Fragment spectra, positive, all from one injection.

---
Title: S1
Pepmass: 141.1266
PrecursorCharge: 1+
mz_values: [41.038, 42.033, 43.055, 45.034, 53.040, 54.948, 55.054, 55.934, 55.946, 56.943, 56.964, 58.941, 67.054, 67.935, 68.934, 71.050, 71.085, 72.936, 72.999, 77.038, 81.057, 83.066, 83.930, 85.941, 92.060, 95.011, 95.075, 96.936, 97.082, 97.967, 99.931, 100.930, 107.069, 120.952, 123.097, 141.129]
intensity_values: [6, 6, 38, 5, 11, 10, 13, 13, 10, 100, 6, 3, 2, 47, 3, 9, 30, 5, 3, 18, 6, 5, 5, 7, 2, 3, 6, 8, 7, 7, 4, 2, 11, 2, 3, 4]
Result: By mass alone: 71.085 C5H11+, 55.054 C4H7+, 45.034 C2H5O+, 41.038 C3H5+. No confident formula. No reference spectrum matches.

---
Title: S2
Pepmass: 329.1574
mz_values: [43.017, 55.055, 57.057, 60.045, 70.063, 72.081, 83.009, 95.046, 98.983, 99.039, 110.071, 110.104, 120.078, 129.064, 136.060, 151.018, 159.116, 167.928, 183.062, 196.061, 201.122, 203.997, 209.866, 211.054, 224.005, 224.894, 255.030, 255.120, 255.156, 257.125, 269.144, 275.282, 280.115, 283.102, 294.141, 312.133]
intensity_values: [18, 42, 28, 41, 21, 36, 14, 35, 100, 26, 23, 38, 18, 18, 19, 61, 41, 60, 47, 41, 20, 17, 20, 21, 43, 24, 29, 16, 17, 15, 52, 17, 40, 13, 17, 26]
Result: Losses from the precursor: C2H2O3 to 255.156. By mass alone: 110.071 C5H8N3+, 72.081 C4H10N+, 60.045 C2H6NO+. Often a marker: 110.071 (histidine immonium); isomers are possible. No confident formula. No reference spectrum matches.

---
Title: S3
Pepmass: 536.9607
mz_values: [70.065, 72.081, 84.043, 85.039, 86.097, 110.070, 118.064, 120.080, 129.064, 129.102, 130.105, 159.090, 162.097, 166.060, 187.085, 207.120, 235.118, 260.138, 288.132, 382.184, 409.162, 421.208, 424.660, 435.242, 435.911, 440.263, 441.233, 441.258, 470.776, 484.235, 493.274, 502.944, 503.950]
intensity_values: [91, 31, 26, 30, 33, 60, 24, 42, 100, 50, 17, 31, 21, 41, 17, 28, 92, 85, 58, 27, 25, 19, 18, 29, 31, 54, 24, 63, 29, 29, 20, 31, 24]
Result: By mass alone: 129.102 C6H13N2O+, 120.080 C8H10N+, 85.039 C3H5N2O+, 70.065 C4H8N+. Often a marker: 120.080 (phenylalanine immonium), 70.065 (proline immonium); isomers are possible. No confident formula. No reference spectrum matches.

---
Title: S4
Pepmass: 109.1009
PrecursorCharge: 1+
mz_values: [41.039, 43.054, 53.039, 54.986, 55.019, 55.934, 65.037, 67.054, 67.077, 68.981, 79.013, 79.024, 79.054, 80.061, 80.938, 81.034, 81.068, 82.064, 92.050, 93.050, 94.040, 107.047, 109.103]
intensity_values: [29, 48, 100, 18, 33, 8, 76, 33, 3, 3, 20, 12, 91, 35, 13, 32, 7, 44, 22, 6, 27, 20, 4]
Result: Tentative composition C8H13+. The call may need more than this one scan.
Fragment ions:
  41.039 C3H5+ (C5H8 lost)
  43.054 C3H7+ (C5H6 lost)
  53.039 C4H5+ (C4H8 lost)
  67.054 C5H7+ (C3H6 lost)
  79.054 C6H7+ (C2H6 lost)

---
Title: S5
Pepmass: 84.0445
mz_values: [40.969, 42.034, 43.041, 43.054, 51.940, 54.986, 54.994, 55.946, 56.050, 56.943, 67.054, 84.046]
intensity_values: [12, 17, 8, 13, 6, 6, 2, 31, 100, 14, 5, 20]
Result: Losses from the precursor: CO to 56.050, C2H2O to 42.034. By mass alone: 56.050 C3H6N+, 42.034 C2H4N+. No confident formula. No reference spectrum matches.

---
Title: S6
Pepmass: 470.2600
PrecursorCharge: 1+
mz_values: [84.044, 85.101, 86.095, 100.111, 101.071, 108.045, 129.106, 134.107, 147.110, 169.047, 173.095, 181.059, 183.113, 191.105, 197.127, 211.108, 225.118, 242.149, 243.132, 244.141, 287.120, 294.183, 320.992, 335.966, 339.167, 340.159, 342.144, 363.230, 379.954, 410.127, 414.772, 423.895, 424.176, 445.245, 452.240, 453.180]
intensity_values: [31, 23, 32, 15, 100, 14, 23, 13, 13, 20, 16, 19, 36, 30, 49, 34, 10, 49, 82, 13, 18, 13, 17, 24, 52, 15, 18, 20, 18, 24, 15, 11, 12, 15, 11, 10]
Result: By mass alone: 173.095 C12H13O+, 101.071 C4H9N2O+, 85.101 C6H13+, 84.044 C4H6NO+. Often a marker: 84.044 (glutamate or glutamine fragment); isomers are possible. No confident formula. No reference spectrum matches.

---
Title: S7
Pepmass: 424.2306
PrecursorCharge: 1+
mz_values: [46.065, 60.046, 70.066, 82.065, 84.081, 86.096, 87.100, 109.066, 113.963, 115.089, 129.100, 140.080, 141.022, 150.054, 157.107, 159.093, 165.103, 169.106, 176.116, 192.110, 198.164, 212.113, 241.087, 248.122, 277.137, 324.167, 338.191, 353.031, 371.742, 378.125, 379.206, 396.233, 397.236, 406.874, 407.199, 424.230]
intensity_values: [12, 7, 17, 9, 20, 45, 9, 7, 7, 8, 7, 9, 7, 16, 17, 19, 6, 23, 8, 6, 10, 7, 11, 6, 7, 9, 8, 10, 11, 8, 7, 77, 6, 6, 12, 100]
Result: By mass alone: 86.096 C5H12N+, 82.065 C5H8N+, 46.065 C2H8N+. Often a marker: 86.096 (leucine or isoleucine immonium); isomers are possible. No confident formula. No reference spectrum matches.

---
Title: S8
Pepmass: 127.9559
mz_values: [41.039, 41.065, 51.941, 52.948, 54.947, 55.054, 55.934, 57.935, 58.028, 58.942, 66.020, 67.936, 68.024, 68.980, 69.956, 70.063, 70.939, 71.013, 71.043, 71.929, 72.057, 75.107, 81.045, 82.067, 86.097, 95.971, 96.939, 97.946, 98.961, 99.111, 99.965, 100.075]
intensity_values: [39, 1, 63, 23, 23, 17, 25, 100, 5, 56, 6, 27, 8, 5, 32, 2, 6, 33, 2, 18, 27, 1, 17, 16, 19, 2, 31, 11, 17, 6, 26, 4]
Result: Reads as inorganic or metal-containing ion.

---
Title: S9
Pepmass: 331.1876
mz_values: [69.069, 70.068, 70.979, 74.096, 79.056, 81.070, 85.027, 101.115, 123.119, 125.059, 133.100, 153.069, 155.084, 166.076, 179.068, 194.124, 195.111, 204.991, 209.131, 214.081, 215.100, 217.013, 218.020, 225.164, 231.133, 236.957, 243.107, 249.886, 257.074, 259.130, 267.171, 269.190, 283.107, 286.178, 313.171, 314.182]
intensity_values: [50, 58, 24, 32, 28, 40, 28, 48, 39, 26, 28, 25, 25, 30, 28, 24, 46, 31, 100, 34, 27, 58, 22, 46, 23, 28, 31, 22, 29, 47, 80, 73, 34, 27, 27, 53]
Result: Tentative composition C18H28NaO4+. Some main peaks are unassigned, so the spectrum may be mixed.

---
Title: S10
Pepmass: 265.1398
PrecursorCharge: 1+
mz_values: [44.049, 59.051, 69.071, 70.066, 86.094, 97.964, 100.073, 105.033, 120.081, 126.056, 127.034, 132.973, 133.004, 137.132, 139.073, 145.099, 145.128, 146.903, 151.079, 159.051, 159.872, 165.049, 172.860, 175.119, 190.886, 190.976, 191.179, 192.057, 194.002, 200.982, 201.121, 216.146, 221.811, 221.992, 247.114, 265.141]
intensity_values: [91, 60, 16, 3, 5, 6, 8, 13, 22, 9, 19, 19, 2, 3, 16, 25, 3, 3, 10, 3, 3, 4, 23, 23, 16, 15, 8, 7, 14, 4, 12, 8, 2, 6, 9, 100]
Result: By mass alone: 44.049 C2H6N+. No confident formula. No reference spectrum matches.

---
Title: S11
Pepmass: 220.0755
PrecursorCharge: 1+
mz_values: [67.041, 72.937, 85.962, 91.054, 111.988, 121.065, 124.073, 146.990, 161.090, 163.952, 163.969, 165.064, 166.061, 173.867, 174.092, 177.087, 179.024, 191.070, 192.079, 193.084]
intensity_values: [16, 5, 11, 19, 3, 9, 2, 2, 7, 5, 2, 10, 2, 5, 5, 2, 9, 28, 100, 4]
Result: Losses from the precursor: CO to 192.079. No confident formula. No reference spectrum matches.

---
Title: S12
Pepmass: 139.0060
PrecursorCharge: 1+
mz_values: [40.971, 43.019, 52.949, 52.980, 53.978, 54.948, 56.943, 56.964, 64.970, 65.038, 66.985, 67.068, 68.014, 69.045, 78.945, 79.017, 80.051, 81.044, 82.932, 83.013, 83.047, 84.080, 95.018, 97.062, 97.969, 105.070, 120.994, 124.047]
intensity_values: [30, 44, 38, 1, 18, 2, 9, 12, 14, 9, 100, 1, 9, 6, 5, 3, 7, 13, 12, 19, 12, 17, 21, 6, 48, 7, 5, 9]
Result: No confident formula. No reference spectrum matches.

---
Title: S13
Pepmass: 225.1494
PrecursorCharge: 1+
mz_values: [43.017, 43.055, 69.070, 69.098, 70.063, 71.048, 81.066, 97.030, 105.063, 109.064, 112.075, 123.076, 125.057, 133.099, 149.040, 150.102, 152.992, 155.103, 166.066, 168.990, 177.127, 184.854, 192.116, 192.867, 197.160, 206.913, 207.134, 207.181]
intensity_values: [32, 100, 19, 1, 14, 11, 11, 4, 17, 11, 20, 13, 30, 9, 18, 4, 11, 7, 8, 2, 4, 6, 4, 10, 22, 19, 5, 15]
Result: By mass alone: 69.070 C5H9+, 43.017 C2H3O+. No confident formula. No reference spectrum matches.

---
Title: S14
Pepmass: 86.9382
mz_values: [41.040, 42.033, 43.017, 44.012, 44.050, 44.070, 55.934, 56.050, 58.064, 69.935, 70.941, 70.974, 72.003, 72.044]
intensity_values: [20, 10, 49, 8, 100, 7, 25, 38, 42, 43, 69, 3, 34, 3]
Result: No confident formula. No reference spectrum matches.

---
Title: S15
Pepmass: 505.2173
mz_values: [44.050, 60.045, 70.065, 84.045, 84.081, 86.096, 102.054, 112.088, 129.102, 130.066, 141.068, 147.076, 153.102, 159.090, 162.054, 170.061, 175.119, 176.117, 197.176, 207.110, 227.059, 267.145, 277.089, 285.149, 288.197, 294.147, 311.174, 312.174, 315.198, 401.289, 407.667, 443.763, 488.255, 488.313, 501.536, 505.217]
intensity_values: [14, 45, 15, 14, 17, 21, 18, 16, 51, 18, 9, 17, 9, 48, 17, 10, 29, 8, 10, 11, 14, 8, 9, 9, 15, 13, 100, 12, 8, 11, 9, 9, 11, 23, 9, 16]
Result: By mass alone: 153.102 C8H13N2O+, 147.076 C5H11N2O3+, 129.102 C6H13N2O+, 102.054 C4H8NO2+, 86.096 C5H12N+, 84.081 C5H10N+, 84.045 C4H6NO+, 70.065 C4H8N+, 44.050 C2H6N+. Often a marker: 86.096 (leucine or isoleucine immonium), 84.081 (lysine or pipecolate immonium), 70.065 (proline immonium); isomers are possible. No confident formula. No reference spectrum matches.

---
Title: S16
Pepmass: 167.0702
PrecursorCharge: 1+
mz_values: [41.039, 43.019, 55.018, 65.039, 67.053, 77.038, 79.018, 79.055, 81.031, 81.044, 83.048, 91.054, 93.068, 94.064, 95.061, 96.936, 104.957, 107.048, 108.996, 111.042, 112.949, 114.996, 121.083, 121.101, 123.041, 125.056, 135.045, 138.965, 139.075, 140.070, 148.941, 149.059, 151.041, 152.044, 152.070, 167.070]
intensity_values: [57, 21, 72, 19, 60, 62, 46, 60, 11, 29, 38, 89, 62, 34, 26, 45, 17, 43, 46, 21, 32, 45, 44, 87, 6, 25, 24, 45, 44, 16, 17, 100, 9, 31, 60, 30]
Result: Likely formula C9H10O3 ([M+H]+, ion C9H11O3+).

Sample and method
Organism or sample type: Homo sapiens
Mass spectrometer: 6545 Q-TOF LC/MS
Data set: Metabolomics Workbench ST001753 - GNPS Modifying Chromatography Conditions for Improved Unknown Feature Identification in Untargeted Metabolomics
